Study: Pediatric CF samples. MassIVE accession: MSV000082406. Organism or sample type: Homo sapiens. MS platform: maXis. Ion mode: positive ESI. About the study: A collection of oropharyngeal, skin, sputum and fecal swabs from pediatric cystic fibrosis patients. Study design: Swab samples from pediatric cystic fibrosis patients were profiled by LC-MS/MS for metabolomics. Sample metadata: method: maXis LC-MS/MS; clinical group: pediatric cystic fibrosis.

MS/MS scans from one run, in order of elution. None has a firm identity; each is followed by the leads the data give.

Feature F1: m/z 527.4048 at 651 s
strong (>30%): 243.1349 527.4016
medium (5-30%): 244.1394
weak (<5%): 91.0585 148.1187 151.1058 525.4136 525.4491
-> Best ion formula, uncertain: C32H56NaO4+. (p = 0.54).
Annotated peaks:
- 243.1349 = C14H20NaO2+
- 527.4016 = C32H56NaO4+ (precursor)

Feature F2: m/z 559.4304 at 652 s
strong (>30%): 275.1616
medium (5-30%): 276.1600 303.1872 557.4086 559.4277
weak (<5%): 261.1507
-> Best ion formula, uncertain: C33H60NaO5+. A better scan would help confirm this. (p = 0.76).
Annotated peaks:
- 275.1616 = C15H24NaO3+
- 559.4277 = C33H60NaO5+ (precursor)

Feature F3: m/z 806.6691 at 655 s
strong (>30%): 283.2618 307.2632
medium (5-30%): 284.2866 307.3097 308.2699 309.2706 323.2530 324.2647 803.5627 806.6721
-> Formula: undetermined. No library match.

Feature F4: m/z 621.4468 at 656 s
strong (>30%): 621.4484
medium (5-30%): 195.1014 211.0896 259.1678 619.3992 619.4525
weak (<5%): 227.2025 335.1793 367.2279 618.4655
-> Best ion formula, uncertain: C38H62NaO5+. Another ion of the same compound would help confirm this.

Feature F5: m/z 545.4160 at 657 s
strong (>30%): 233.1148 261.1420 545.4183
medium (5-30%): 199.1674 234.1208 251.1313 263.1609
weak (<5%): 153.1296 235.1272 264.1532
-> Ion C32H58NaO5+, likely [M+Na]+ of C32H58O5; structure open. A better scan would help confirm this. (p = 0.82).
Annotated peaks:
- 233.1148 = C12H18NaO3+
- 263.1609 = C14H24NaO3+
- 545.4183 = C32H58NaO5+ (precursor)

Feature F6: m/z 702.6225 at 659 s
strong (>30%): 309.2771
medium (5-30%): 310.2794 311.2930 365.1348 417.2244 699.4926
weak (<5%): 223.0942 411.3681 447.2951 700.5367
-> Best ion formula, uncertain: C41H84NO7+. (p = 0.55).
Annotated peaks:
- 309.2771 = C20H37O2+
- 311.2930 = C20H39O2+

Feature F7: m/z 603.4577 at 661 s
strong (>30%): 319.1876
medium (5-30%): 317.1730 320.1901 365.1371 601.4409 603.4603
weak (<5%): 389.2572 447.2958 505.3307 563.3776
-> Best ion formula, uncertain: C35H64NaO6+. (p = 0.60).
Chance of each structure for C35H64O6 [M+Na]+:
- Giganin, CCCCCCCCCCCCCCC(O)C(O)CCC=CCCC(O)CCCCCC(O)CC1=CC(C)OC1=O: 0.10
- Murisolin, CCCCCCCCCCCCC(O)C1CCC(C(O)CCCCCCCCCCC(O)CC2=CC(C)OC2=O)O1: 0.05
- CCCCCCCCCCCCCCC(O)C1CC(O)C(CCCCCCCCCC(O)CC2=CC(C)OC2=O)O1: 0.04
- Corossoline, CCCCCCCCCCCCC(O)C1CCC(C(O)CCCCC(O)CCCCCCCC2=CC(C)OC2=O)O1: 0.04
- Longifolicin, CCCCCCCCCCCCCCC(O)C1CCC(C(O)CCC(O)CCCCCCCC2=CC(C)OC2=O)O1: 0.03
- something else: 0.74
Annotated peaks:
- 319.1876 = C17H28NaO4+
- 603.4603 = C35H64NaO6+ (precursor)

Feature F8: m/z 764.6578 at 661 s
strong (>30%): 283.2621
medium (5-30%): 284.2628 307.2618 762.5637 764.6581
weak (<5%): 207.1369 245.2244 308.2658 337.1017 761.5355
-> Best ion formula, uncertain: C43H90NO9+. (p = 0.66).
Chance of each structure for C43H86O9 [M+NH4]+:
- CCCCCCCCCCCCCCCC(=O)OCCOCCOCCOCCOCCOCCOCCOCCCCCCCCCCCCC: 0.48
- something else: 0.52
Annotated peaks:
- 207.1369 = C13H19O2+
- 283.2621 = C18H35O2+
- 307.2618 = C20H35O2+
- 764.6581 = C43H90NO9+ (precursor)

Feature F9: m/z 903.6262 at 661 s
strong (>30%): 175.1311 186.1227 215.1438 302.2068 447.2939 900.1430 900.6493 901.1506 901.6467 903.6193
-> Formula: undetermined. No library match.

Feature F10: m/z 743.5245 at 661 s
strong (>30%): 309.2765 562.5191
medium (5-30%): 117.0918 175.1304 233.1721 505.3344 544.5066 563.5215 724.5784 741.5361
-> Formula: undetermined. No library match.

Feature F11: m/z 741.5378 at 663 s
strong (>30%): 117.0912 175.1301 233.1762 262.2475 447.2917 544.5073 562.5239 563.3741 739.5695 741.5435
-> By mass alone: 117.0912 C6H13O2+. Formula: undetermined. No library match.

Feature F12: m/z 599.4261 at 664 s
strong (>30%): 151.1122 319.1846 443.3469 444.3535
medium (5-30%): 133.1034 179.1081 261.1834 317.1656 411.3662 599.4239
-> Best ion formula, uncertain: C37H59O6+. A better scan would help confirm this. Some main peaks are unassigned, so the spectrum may be mixed.

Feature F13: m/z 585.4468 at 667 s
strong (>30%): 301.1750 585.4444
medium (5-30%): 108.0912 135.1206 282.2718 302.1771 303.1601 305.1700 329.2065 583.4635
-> Best ion formula, uncertain: C37H61O5+. A better scan would help confirm this. Some main peaks are unassigned, so the spectrum may be mixed.

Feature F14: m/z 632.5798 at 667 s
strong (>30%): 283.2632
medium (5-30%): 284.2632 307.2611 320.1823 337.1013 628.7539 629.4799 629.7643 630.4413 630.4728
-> Tentatively CCCCCCCCCCCCCCCC(=O)OCCOCCOCCOCCOCCCCCCCCCCCCC or a related isomer (C37H74O6, [M+NH4]+). A better scan would help confirm this. (p = 0.51).
Chance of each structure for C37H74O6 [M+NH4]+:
- CCCCCCCCCCCCCCCC(=O)OCCOCCOCCOCCOCCCCCCCCCCCCC: 0.36
- something else: 0.64
Annotated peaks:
- 283.2632 = C18H35O2+
- 307.2611 = C20H35O2+

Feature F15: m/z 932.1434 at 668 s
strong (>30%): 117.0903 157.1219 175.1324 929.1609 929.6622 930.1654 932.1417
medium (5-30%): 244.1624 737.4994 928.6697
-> By mass alone: 157.1219 C9H17O2+. Formula: undetermined. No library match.
